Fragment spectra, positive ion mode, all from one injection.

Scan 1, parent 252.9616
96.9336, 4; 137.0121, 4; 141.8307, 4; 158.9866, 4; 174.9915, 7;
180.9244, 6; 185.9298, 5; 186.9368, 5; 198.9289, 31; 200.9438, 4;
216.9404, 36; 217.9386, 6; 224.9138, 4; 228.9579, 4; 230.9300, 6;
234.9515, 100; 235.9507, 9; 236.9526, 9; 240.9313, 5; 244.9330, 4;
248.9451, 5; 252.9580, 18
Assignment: Likely inorganic or metal-containing ion. tR 85 s.

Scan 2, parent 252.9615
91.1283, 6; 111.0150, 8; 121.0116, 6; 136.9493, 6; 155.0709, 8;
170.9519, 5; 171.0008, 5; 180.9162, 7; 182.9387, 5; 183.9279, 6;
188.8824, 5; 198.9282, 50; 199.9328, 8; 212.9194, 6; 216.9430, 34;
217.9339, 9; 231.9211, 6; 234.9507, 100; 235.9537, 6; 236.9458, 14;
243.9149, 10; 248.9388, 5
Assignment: Likely inorganic or metal-containing ion. A better scan would help confirm this. tR 121 s.

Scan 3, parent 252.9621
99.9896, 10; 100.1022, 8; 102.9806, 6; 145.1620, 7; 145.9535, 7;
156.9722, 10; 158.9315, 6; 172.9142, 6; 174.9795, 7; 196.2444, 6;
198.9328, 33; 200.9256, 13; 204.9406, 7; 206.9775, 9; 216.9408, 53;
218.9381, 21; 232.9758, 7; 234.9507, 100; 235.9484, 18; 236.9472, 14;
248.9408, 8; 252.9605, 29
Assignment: Likely inorganic or metal-containing ion. A better scan would help confirm this. tR 125 s.

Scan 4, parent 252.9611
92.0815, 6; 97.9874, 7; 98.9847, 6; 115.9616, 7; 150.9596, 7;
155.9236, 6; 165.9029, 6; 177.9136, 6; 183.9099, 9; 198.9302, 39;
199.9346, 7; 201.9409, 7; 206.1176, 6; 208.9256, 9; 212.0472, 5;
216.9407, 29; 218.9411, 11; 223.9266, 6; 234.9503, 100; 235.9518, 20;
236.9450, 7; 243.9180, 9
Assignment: Likely inorganic or metal-containing ion. A better scan would help confirm this. tR 131 s.

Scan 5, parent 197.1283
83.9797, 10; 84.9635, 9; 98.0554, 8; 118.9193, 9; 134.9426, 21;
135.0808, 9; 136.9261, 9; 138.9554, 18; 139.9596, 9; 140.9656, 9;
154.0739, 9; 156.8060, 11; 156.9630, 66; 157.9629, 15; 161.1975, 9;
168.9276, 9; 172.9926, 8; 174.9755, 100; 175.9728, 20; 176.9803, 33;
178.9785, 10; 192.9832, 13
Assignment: Unknown. tR 132 s.

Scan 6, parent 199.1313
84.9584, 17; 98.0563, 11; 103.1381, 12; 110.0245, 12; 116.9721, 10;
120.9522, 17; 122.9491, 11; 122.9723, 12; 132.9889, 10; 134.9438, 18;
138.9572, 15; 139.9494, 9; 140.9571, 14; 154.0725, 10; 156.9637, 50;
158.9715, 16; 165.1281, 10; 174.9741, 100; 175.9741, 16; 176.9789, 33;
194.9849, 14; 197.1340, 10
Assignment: Unknown. tR 187 s.

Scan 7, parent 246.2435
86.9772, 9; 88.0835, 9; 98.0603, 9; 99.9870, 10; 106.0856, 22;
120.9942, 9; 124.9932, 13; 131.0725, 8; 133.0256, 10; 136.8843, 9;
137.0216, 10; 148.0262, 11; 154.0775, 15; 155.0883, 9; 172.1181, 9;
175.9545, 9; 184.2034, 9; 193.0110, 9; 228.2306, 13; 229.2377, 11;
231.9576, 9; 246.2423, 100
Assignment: Best ion formula, uncertain: C14H32NO2+. tR 272 s.

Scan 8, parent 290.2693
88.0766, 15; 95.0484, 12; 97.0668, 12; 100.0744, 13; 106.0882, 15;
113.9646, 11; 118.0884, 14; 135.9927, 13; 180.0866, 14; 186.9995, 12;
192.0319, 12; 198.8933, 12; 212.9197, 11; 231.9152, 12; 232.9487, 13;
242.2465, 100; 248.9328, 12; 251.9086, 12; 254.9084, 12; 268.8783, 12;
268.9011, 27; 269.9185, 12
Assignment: Best ion formula, uncertain: C16H36NO3+. Much of the strong signal is not assigned to this ion. tR 318 s.

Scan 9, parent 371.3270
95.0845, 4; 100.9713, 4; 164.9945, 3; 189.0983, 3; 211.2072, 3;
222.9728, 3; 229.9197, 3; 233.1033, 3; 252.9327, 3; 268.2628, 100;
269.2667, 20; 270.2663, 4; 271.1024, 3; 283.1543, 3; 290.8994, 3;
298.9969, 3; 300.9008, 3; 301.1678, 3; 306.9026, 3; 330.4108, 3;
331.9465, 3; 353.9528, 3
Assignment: Ion formula C21H43N2O3+; adduct and structure open. A better scan would help confirm this. tR 352 s.
Peak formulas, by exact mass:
- 268.2628 C17H34NO+

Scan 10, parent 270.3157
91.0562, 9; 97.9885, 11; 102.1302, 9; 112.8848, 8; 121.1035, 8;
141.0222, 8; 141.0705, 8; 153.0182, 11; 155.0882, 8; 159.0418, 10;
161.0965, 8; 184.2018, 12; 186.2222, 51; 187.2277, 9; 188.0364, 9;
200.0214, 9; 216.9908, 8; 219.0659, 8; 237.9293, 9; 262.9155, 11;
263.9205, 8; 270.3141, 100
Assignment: Best ion formula, uncertain: C18H40N+. tR 367 s.

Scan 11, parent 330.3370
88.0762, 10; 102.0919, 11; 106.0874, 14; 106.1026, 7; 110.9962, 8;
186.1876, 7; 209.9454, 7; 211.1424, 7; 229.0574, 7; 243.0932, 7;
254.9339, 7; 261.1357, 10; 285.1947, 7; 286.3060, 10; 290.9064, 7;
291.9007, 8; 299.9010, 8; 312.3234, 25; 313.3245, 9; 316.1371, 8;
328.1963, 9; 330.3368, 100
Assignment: Best ion formula, uncertain: C20H44NO2+. tR 388 s.

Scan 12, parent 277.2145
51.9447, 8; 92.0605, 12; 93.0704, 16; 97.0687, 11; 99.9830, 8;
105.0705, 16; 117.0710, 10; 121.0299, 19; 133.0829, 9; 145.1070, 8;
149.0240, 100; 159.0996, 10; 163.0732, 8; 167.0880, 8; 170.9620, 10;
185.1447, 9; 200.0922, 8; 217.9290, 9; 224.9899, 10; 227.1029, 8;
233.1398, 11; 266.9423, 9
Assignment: Ion formula C18H29O2+; adduct and structure open. A better scan would help confirm this. Much of the strong signal is not assigned to this ion. tR 452 s.

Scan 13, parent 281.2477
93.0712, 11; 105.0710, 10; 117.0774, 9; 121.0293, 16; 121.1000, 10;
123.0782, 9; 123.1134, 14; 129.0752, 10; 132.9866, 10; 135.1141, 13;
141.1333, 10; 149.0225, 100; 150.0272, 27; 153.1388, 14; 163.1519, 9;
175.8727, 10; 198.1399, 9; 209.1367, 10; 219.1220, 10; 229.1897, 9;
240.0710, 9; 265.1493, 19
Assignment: Best ion formula, uncertain: C18H33O2+. A better scan would help confirm this. Much of the strong signal is not assigned to this ion. tR 453 s.

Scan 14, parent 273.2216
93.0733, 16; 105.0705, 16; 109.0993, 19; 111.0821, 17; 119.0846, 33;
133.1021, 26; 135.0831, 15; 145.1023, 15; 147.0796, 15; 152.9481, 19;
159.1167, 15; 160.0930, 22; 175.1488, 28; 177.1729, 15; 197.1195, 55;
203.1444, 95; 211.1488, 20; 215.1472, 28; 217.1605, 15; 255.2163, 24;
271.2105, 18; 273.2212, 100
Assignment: Best ion formula, uncertain: C19H29O+. Much of the strong signal is not assigned to this ion. tR 468 s.

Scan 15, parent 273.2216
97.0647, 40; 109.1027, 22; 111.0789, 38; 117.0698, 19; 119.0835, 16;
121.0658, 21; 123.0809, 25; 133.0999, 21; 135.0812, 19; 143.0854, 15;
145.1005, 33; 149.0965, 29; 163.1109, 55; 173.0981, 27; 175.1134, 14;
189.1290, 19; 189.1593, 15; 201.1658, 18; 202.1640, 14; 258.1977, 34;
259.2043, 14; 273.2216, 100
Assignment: Best ion formula, uncertain: C19H29O+. tR 500 s.
Peak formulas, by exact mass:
- 273.2216 C19H29O+ precursor
- 259.2043 C18H27O+
- 189.1290 C13H17O+
- 163.1109 C11H15O+
- 149.0965 C10H13O+
- 145.1005 C11H13+
- 143.0854 C11H11+
- 135.0812 C9H11O+
- 133.0999 C10H13+
- 123.0809 C8H11O+
- 121.0658 C8H9O+
- 117.0698 C9H9+
- 111.0789 C7H11O+
- 97.0647 C6H9O+

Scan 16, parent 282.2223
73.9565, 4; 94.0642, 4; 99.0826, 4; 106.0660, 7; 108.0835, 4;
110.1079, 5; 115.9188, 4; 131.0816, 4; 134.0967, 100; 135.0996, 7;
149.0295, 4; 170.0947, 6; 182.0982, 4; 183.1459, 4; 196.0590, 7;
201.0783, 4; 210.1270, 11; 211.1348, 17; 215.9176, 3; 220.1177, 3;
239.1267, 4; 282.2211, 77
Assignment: [M+H]+ of C20H27N; best candidate, uncertain: DBDPA, CC(C)(C)c1ccc(Nc2ccc(C(C)(C)C)cc2)cc1. Class: Benzene and substituted derivatives. tR 507 s.
Peak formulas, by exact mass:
- 282.2211 C20H28N+ precursor
- 210.1270 C15H16N+
- 170.0947 C12H12N+
- 134.0967 C9H12N+
- 106.0660 C7H8N+
Possible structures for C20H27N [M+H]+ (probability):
- DBDPA, CC(C)(C)c1ccc(Nc2ccc(C(C)(C)C)cc2)cc1: 52%
- N-phenyl-4-(2,4,4-trimethylpentan-2-yl)aniline, CC(C)(C)CC(C)(C)c1ccc(Nc2ccccc2)cc1: 13%
- something else: 35%

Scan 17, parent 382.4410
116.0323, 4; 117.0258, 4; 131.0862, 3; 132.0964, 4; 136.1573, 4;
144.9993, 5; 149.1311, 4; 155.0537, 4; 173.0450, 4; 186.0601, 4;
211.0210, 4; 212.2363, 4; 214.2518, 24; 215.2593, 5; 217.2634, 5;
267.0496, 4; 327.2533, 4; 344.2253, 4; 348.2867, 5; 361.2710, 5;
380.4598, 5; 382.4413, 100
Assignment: Best ion formula, uncertain: C26H56N+. tR 508 s.

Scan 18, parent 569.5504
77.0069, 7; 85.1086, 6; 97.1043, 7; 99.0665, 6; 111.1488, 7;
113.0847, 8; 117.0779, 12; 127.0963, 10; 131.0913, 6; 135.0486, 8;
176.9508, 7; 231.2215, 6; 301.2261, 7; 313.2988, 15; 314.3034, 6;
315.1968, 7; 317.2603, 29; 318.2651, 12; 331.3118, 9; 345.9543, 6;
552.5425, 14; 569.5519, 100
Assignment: No annotation. tR 516 s.

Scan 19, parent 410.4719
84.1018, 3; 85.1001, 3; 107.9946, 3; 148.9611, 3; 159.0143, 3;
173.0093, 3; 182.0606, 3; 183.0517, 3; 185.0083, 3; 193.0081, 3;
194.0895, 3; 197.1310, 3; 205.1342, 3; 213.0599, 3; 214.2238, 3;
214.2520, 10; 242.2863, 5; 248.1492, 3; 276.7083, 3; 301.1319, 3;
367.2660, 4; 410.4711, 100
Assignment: Best ion formula, uncertain: C28H60N+. tR 542 s.

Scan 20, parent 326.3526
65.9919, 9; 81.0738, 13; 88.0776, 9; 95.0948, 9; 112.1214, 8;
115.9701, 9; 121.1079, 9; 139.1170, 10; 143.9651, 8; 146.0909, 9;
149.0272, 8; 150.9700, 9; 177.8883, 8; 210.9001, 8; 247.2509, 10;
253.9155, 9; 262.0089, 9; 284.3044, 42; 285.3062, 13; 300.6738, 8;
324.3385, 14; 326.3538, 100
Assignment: Losses from the precursor: C3H6 to 284.3044. tR 569 s.

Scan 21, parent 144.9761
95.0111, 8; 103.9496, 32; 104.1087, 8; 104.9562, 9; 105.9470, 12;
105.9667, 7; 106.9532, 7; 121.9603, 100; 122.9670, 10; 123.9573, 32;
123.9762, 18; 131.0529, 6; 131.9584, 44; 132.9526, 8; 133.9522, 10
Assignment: Likely inorganic or metal-containing ion. tR 641 s.

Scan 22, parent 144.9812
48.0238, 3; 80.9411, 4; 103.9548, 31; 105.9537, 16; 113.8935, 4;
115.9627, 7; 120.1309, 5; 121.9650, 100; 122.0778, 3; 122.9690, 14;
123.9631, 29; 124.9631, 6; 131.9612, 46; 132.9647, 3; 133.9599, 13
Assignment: Likely inorganic or metal-containing ion. tR 675 s.

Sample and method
Instrument: maXis
Sample metadata: method: C18 RP-UHPLC, positive mode, maXis Impact; run type: blank
Data set: Breast Milk metabolomics - Solvent Screen
